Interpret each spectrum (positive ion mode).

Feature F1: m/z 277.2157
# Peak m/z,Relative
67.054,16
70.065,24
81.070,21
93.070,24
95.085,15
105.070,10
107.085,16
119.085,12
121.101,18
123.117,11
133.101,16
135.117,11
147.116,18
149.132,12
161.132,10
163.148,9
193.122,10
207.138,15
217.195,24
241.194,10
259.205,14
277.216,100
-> Losses from the precursor: H2O to 259.205, 2 H2O to 241.194, C2H4O2 to 217.195. Fragments with one fitting formula: 163.148 C12H19+, 161.132 C12H17+, 149.132 C11H17+, 147.116 C11H15+, 135.117 C10H15+, 133.101 C10H13+, 123.117 C9H15+, 121.101 C9H13+, 119.085 C9H11+, 107.085 C8H11+, 105.070 C8H9+, 95.085 C7H11+, 93.070 C7H9+, 81.070 C6H9+, 70.065 C4H8N+, 67.054 C5H7+. Commonly read as 70.065 (proline immonium), though other structures fit. No confident formula. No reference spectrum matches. RT 323 s.

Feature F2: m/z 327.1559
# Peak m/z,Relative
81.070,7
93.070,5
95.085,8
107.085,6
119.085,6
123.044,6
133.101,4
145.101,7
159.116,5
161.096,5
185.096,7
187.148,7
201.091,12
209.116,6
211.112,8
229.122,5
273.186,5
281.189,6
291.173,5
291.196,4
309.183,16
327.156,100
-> C18H24NaO4+; most likely C18H24O4 as [M+Na]+. No structure assigned. This ion alone may not settle the call. (p = 0.88). RT 323 s.
Peaks: 81.070: C6H9+ | 93.070: C7H9+ | 95.085: C7H11+ | 107.085: C8H11+ | 119.085: C9H11+ | 123.044: C7H7O2+ | 133.101: C10H13+ | 145.101: C11H13+ | 159.116: C12H15+ | 161.096: C11H13O+ | 185.096: C13H13O+ | 187.148: C14H19+ | 201.091: C13H13O2+ | 209.116: C12H17O3+ | 211.112: C15H15O+ | 229.122: C15H17O2+ (C3H7NaO2 lost) | 327.156: precursor

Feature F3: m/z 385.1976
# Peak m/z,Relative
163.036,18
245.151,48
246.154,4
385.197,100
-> C21H30NaO5+; most likely C21H30O5 as [M+Na]+. No structure assigned. (p = 0.72). RT 323 s.
Peaks: 163.036: C7H8NaO3+ | 245.151: C14H22NaO2+ | 385.197: precursor
Chance of each structure for C21H30O5 [M+Na]+: Talarolutin A, CC1CC(=O)C2=C(O1)OC1(C)CCC3C(C)(C)C(O)CC(=O)C3(C)C1C2, p=6% | CC1CC(=O)C2=C(O1)OC1(C)CCC3(O)C(C)(C)CCC(=O)C3(C)C1C2, p=4% | none of these, p=90%

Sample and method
MS platform: Q Exactive
Study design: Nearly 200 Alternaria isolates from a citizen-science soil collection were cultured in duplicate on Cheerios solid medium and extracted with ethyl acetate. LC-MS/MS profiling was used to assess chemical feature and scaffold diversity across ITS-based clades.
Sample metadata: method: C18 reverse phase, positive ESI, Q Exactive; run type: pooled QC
Study: Chemical and Genetic Fungal Diversity
